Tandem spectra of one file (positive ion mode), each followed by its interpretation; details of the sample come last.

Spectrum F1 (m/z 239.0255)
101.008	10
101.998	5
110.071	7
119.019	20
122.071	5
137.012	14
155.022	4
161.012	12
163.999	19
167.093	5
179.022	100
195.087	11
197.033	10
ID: Likely metal adduct ion. Observed at 45 s.

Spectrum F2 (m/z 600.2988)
84.044	13	C4H6NO+
84.081	63	C5H10N+
85.084	15
129.102	100	C6H13N2O+
130.106	25
203.066	9
214.119	12	C9H16N3O3+
222.124	20	C11H16N3O2+
223.127	14
228.050	12	C9H10NO6+
240.134	47	C11H18N3O3+
241.138	28
245.077	20	C9H13N2O6+
246.080	12
262.104	30
263.107	15	C18H15O2+
321.193	25
322.196	38
339.203	26	C16H27N4O4+
340.206	45
352.169	10
362.175	10
437.223	23
454.249	22	C17H36N5O9+
473.208	20
523.189	11
566.266	10
584.276	24
ID: Likely formula C25H41N7O10 ([M+H]+, ion C25H42N7O10+). A better scan would help confirm this. Observed at 65 s.
Structure candidates for C25H41N7O10 [M+H]+, most likely first: CC(C)C(NC(=O)C(CCCCN)NC(=O)C1CCC(=O)N1)C(=O)NC(CC(N)=O)C(=O)NC(CCC(=O)O)C(=O)O (in silico), p=0.12 | other, p=0.88

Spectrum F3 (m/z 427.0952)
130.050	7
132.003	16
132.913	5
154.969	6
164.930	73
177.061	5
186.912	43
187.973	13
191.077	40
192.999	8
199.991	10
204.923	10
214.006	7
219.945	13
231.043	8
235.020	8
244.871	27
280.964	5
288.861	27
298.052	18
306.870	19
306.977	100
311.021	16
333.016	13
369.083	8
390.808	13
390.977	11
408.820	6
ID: Losses from the precursor: C5H7NO3 to 298.052. By mass alone: 130.050 C5H8NO3+. Observed at 33 s.

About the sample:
Species: Bifidobacterium longum
MS platform: Orbitrap Fusion Lumos
Preparation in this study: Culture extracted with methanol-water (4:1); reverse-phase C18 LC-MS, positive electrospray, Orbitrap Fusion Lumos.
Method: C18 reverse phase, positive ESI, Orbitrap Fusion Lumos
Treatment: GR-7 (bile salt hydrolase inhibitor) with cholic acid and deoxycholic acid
Extract: methanol-water (4:1)
Material: culture
Time: 8 hours
Title: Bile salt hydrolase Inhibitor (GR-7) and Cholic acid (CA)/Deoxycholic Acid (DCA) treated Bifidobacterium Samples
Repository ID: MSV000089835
